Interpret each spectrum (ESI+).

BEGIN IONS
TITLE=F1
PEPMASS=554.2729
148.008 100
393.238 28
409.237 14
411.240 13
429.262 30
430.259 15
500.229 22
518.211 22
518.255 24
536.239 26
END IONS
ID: Ion formula probably C26H45NNaO8S+. Likely class: Steroids and steroid derivatives. Estimated probability 0.89. Retention 3.9 min.

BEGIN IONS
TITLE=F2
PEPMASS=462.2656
126.026 61
199.149 51 C15H19+
208.066 51
209.133 89 C16H17+
213.167 47 C13H25S+
227.148 58
241.197 40 C15H29S+
319.239 51 C24H31+
337.249 100 C24H33O+
462.265 51 precursor
END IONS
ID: Ion formula probably C26H40NO4S+. Estimated probability 0.64. Retention 4.2 min.

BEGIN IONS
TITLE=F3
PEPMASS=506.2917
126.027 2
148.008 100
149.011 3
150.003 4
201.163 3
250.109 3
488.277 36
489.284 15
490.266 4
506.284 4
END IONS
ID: Composition C26H45NNaO5S+; not identified further. Much of the strong signal is not assigned to this ion. Retention 5.3 min.

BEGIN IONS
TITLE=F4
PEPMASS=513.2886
126.026 39
159.120 26 C9H19S+
199.152 30 C12H23S+
208.064 48
209.134 33 C13H21S+
213.166 31 C13H25S+
227.145 52
319.243 55
337.251 90 C24H33O+
462.264 100
END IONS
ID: C27H45O7S+; most likely C27H48O9S as [M+H-2H2O]+. No structure assigned. Likely class: Steroids and steroid derivatives. This scan alone may not settle the call. Estimated probability 0.75. Retention 4.4 min.
Structure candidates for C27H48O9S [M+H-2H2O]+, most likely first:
  5beta-scymnol sulfate, CC(CCC(O)C(CO)COS(=O)(=O)O)C1CCC2C3C(O)CC4CC(O)CCC4(C)C3CC(O)C12C (35%)
  other (65%)

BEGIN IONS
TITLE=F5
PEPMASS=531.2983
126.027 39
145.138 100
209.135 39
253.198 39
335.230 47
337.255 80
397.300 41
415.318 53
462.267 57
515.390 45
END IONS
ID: Composition C27H47O8S+; not identified further. This scan alone may not settle the call. Much of the strong signal is not assigned to this ion. Retention 4.4 min.

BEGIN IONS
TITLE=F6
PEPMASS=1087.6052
399.321 10 C25H44NaO2+
417.335 22
457.329 50
458.333 14
475.338 100
476.342 30
477.348 7
555.293 42
556.256 6
556.298 15
END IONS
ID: Composition C54H96NaO16S2+; not identified further. This scan alone may not settle the call. Estimated probability 0.95. Retention 4.8 min.

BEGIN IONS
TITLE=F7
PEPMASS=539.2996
148.007 4
187.148 4 C14H19+
201.168 6 C12H25S+
215.183 4 C13H27S+
423.325 4
441.330 22 C27H46NaO3+
442.336 11
459.345 100 C27H48NaO4+
460.350 29
461.356 4
END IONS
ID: C27H48NaO7S+; most likely C27H48O7S as [M+Na]+. No structure assigned. Estimated probability 0.83. Retention 5.4 min.

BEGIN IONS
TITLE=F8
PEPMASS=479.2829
133.105 20 C7H17S+
145.107 31
159.121 28 C9H19S+
201.167 23 C12H25S+
213.165 31
215.185 23
241.196 27
399.325 100 C27H43O2+
400.331 31
464.282 20
END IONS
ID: Ion formula probably C27H43O5S+. Likely class: Steroids and steroid derivatives. Estimated probability 0.69. Retention 4.8 min.

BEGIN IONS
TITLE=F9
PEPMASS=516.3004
159.118 30 C12H15+
208.070 35
209.132 30 C16H17+
227.143 41 C16H19O+
319.241 46 C24H31+
337.250 91 C24H33O+
383.291 100
399.322 95
462.261 93
464.266 33 C22H42NO7S+
END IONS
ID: Composition C26H46NO7S+; not identified further. Likely class: Steroids and steroid derivatives. Estimated probability 1.00. Retention 4.9 min.

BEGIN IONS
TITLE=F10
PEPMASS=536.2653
148.009 96
335.238 9
393.239 15
411.249 100
412.254 22
500.243 10
518.254 17 C26H41NNaO6S+
519.255 7
534.223 6
536.267 18 precursor
END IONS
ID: [M+Na]+ of C26H43NO7S; a weak lead is CC(CCC(=O)NCCS(=O)(=O)O)C1CCC2C3C(O)CC4CC(O)CCC4(C)C3CC(=O)C12C or something close to it. Estimated probability 0.61. Retention 4.0 min.

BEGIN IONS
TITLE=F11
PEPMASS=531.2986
145.105 33 C8H17S+
169.106 24 C10H17S+
251.181 39
297.221 21
379.300 27 C24H43OS+
397.308 100
398.310 29
415.320 59 C24H47O3S+
416.318 18
433.329 23 C27H45O4+
END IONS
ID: Composition C27H47O8S+; not identified further. Estimated probability 0.97. Retention 4.5 min.

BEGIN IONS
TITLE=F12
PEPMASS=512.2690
126.028 61
208.066 76
209.133 47 C16H17+
213.167 36 C13H25S+
227.145 60 C13H23OS+
319.237 48
335.237 37
337.253 100
351.228 48 C24H31O2+
462.259 73
END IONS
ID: C26H42NO7S+; most likely C26H41NO7S as [M+H]+. No structure assigned. Likely class: Steroids and steroid derivatives. This scan alone may not settle the call. Estimated probability 0.73. Retention 3.9 min.
Structure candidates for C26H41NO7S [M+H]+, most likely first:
  CC(CCC(=O)NCCS(=O)(=O)O)C1CCC2C3C(=O)CC4CC(O)CCC4(C)C3CC(=O)C12C (in silico) (10%)
  other (90%)

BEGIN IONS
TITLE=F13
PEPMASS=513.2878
126.027 61
156.037 85
199.150 49 C12H23S+
208.068 46
213.167 42 C13H25S+
227.144 46 C16H19O+
319.243 48
337.251 86 C24H33O+
399.324 55
462.267 100
END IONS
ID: Ion formula probably C27H45O7S+. Estimated probability 0.52. Retention 4.5 min.

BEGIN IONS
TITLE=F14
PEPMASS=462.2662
126.028 100
159.120 38 C9H19S+
199.153 47 C12H23S+
208.067 60
209.132 65 C16H17+
213.165 53
227.141 60 C16H19O+
319.241 68 C24H31+
337.251 71 C24H33O+
462.264 58 precursor
END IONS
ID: Ion formula probably C26H40NO4S+. Possibly formed in the source. Estimated probability 0.77. Retention 4.2 min.

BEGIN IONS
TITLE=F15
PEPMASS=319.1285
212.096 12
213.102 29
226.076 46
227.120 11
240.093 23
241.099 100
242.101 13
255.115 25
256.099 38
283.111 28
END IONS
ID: Ion formula probably C16H19N2O5+. This ion alone may not settle the call. Retention 3.3 min.

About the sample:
Source given for the study: animalia
Mass spectrometer: maXis
Preparation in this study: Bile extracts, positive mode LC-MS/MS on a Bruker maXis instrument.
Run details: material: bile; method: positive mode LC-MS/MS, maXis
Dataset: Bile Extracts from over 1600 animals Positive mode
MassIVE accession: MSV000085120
